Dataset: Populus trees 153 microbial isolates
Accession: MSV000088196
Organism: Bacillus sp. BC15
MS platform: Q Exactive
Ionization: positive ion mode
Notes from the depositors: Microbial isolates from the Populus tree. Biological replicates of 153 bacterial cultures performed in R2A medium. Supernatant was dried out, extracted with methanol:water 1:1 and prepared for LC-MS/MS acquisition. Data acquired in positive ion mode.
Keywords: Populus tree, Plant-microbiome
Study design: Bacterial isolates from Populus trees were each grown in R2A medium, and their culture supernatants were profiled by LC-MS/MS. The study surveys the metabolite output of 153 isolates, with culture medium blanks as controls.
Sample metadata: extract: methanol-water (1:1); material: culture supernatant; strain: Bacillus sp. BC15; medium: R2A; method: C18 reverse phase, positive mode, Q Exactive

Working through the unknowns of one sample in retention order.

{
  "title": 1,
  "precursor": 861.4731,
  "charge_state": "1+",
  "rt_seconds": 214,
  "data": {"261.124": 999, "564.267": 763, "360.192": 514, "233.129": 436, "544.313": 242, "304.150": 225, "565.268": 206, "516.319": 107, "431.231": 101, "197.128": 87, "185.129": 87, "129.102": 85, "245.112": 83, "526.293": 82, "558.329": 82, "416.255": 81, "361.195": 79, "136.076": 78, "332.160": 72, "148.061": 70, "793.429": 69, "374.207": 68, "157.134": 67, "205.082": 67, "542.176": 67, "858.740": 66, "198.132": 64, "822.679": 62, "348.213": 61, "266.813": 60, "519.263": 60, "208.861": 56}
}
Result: Low-mass fragments fit 157.134 C8H17N2O+, 136.076 C8H10NO+.

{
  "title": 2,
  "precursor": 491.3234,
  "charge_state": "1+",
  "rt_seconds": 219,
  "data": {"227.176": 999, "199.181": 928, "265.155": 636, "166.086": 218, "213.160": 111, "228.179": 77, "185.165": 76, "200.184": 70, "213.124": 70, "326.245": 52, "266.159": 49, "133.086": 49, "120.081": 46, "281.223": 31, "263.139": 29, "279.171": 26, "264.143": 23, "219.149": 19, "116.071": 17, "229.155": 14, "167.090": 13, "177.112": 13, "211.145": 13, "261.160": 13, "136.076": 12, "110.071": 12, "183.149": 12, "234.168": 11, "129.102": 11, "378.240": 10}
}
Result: Ranked ion formulas (unconfirmed): C26H43N4O5+, score 0.34.

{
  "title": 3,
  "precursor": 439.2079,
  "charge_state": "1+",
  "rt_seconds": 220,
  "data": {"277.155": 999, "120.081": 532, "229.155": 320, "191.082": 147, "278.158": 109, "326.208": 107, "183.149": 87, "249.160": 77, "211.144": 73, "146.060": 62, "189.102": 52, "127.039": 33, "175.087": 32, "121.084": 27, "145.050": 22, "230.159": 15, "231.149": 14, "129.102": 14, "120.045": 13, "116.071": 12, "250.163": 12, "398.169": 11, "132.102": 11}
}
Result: Ranked ion formulas (unconfirmed): C21H31N2O8+, score 0.44. Losses from the precursor: C6H10O5 to 277.155.

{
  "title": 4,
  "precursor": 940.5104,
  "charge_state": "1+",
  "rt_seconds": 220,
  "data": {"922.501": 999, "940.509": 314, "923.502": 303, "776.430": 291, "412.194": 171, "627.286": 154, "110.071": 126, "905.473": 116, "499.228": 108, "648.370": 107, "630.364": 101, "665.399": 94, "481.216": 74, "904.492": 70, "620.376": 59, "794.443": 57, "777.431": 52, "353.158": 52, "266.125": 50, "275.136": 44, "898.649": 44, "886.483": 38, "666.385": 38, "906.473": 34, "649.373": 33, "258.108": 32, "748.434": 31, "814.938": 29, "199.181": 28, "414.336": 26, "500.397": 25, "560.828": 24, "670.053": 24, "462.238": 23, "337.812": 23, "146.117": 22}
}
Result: Losses from the precursor: H2O to 922.501, H2O + NH3 to 905.473. Low-mass fragments fit 110.071 C5H8N3+.

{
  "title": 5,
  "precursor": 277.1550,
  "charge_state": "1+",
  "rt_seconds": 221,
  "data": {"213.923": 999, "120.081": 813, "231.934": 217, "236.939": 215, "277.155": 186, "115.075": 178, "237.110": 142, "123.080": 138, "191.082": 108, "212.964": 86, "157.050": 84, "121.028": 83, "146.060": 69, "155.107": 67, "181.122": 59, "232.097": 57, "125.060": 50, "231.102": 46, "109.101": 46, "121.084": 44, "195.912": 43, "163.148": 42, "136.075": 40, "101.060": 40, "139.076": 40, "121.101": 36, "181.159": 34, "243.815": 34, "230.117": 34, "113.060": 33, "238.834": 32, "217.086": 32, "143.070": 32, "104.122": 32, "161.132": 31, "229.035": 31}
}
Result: Low-mass fragments fit 155.107 C9H15O2+, 125.060 C7H9O2+, 123.080 C8H11O+, 115.075 C6H11O2+.

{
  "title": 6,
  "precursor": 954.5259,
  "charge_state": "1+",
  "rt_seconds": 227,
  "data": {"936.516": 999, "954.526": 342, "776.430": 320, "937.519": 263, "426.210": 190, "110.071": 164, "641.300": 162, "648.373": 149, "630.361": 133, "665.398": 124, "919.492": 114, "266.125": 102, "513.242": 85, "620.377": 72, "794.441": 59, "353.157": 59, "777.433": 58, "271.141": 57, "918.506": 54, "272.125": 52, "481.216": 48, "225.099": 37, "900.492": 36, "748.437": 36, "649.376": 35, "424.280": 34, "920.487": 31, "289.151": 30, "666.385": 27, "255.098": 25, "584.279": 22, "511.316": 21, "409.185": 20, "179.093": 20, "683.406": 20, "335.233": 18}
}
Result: Losses from the precursor: H2O to 936.516. Low-mass fragments fit 110.071 C5H8N3+.

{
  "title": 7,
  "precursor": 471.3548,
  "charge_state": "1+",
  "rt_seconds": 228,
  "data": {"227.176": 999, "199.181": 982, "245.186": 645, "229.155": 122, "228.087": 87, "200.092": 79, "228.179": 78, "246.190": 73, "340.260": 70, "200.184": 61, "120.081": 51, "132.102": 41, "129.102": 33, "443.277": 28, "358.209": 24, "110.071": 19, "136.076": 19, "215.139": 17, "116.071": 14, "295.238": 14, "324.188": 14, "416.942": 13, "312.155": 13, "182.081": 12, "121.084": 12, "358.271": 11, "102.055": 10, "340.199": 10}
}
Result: C24H47N4O5+; most likely C24H46N4O5 as [M+H]+. No structure assigned.
Annotated peaks: 132.102 C6H14NO2+; 199.181 C11H23N2O+; 200.092 C9H14NO4+; 227.176 C12H23N2O2+; 228.087 C10H14NO5+; 229.155 C11H21N2O3+; 245.186 C12H25N2O3+; 340.260 C18H34N3O3+

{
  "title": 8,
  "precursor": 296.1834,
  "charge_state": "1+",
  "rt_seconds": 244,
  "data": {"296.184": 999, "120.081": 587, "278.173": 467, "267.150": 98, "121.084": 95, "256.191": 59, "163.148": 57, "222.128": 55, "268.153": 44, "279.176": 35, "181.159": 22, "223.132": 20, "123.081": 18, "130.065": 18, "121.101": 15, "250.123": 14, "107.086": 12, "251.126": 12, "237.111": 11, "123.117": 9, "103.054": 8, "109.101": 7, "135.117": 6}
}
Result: Ranked ion formulas (unconfirmed): C14H27NNaO4+, score 0.32. Losses from the precursor: H2O to 278.173.

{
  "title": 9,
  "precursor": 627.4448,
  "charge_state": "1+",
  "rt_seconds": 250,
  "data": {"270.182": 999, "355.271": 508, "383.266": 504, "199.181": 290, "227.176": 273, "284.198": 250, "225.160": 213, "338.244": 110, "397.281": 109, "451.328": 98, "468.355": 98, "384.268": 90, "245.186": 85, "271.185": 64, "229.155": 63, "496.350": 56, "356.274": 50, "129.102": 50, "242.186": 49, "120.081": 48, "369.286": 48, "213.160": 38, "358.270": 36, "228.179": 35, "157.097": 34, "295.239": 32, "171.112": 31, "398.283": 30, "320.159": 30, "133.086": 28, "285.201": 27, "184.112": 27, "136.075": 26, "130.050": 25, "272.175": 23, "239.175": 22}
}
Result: Unknown.

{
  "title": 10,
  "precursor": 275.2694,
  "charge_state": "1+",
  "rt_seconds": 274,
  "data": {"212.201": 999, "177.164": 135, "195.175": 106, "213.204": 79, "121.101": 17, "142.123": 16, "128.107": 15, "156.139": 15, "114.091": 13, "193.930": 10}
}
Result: Ranked ion formulas (unconfirmed): C15H35N2O2+, score 0.25.

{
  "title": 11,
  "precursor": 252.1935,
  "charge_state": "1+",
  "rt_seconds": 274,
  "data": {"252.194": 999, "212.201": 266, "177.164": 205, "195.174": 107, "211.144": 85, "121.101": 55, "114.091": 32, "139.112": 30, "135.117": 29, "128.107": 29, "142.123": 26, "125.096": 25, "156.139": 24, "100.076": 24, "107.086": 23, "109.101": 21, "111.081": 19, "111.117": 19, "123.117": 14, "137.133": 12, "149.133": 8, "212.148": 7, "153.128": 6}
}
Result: Low-mass fragments fit 156.139 C9H18NO+, 142.123 C8H16NO+, 128.107 C7H14NO+, 114.091 C6H12NO+, 111.117 C8H15+, 100.076 C5H10NO+.

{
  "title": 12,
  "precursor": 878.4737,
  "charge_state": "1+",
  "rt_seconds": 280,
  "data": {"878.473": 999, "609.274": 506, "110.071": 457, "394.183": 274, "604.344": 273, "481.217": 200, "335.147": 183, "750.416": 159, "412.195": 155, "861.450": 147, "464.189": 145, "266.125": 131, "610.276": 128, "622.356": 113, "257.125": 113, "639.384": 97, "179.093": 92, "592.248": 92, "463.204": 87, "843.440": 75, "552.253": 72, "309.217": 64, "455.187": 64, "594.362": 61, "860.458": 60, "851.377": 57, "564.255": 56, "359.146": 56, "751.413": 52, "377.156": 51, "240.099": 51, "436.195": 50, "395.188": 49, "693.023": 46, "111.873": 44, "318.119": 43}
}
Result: Best ion formula, uncertain: C39H64N11O12+.
Annotated peaks: 110.071 C5H8N3+; 179.093 C8H11N4O+; 257.125 C10H17N4O4+; 266.125 C11H16N5O3+; 309.217 C17H29N2O3+; 412.195 C16H26N7O6+; 436.195 C18H26N7O6+; 592.248 C24H34N9O9+; 609.274 C24H37N10O9+; 861.450 C39H61N10O12+ (NH3 lost); 878.473 C39H64N11O12+ (precursor)
Possible structures for C39H63N11O12 [M+H]+ (probability): Kurstakin 1, CC(C)CCCCCCCC(=O)NC(C(=O)NCC(=O)NC(C)C(=O)NC1COC(=O)C(CCC(N)=O)NC(=O)C(CCC(N)=O)NC(=O)C(Cc2ncc[nH]2)NC1=O)C(C)O, p=30%; CC(C)CCCCCCCC(=O)NC(C(=O)NCC(=O)NC(C)C(=O)NC1COC(=O)C(CCC(N)=O)NC(=O)C(CCC(N)=O)NC(=O)C(Cc2cnc[nH]2)NC1=O)C(C)O, p=20%; not listed, p=50%

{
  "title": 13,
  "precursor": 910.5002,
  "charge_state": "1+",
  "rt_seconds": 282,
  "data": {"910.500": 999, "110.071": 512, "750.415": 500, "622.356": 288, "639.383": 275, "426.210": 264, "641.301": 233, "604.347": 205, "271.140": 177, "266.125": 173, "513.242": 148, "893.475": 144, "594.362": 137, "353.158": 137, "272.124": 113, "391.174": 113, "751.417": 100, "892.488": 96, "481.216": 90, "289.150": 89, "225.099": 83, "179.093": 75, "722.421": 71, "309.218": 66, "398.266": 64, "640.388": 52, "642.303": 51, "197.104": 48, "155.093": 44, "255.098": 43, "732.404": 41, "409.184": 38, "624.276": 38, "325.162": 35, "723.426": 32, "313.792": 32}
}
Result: Losses from the precursor: NH3 to 893.475, H2O to 892.488. Low-mass fragments fit 155.093 C6H11N4O+, 110.071 C5H8N3+.

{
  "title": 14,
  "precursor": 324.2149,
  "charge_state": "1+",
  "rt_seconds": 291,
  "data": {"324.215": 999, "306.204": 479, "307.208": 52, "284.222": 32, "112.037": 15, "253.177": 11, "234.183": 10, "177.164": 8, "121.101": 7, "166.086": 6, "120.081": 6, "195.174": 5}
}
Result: Best ion formula, uncertain: C16H31NNaO4+.
Annotated peaks: 284.222 C16H30NO3+ (HNaO lost); 306.204 C16H29NNaO3+ (H2O lost); 324.215 C16H31NNaO4+ (precursor)

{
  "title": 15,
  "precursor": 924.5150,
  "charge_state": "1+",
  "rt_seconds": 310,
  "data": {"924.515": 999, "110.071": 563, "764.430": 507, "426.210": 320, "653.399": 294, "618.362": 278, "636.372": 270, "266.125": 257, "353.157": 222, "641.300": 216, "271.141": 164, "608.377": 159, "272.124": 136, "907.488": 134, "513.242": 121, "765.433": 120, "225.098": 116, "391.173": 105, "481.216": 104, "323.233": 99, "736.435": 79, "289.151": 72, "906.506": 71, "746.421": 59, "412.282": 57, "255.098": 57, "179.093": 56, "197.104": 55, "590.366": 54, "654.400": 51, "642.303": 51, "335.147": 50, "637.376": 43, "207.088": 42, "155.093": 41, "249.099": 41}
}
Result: Best ion formula, uncertain: C41H70N11O13+.
Annotated peaks: 110.071 C5H8N3+; 155.093 C6H11N4O+; 179.093 C8H11N4O+; 197.104 C8H13N4O2+; 207.088 C9H11N4O2+; 225.098 C9H13N4O3+; 249.099 C11H13N4O3+; 266.125 C11H16N5O3+; 272.124 C11H18N3O5+; 289.151 C11H21N4O5+; 323.233 C18H31N2O3+; 641.300 C25H41N10O10+; 764.430 C35H58N9O10+; 906.506 C41H68N11O12+ (H2O lost); 907.488 C41H67N10O13+ (NH3 lost); 924.515 C41H70N11O13+ (precursor)

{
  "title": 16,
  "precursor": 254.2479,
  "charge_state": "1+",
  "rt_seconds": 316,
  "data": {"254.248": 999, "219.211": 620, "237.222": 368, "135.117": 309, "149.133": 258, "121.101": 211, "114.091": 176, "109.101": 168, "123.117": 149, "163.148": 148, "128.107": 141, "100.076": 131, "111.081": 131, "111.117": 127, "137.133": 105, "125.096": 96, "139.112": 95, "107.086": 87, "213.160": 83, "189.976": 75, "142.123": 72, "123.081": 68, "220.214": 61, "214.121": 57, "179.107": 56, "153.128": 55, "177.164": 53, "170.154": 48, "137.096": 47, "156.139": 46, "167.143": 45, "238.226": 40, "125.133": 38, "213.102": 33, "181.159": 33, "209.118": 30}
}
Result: C16H32NO+; most likely C16H31NO as [M+H]+. No structure assigned. Class: Fatty Acyls.
Annotated peaks: 100.076 C5H10NO+; 107.086 C8H11+; 109.101 C8H13+; 111.081 C7H11O+; 111.117 C8H15+; 114.091 C6H12NO+; 121.101 C9H13+; 123.081 C8H11O+; 123.117 C9H15+; 125.096 C8H13O+; 125.133 C9H17+; 128.107 C7H14NO+; 135.117 C10H15+; 137.096 C9H13O+; 137.133 C10H17+; 139.112 C9H15O+; 142.123 C8H16NO+; 153.128 C10H17O+; 156.139 C9H18NO+ (C7H14 lost); 167.143 C11H19O+ (C5H13N lost); 170.154 C10H20NO+ (C6H12 lost); 177.164 C13H21+ (C3H11NO lost); 181.159 C12H21O+ (C4H11N lost); 219.211 C16H27+ (H2O + NH3 lost); 237.222 C16H29O+ (NH3 lost); 254.248 C16H32NO+ (precursor)
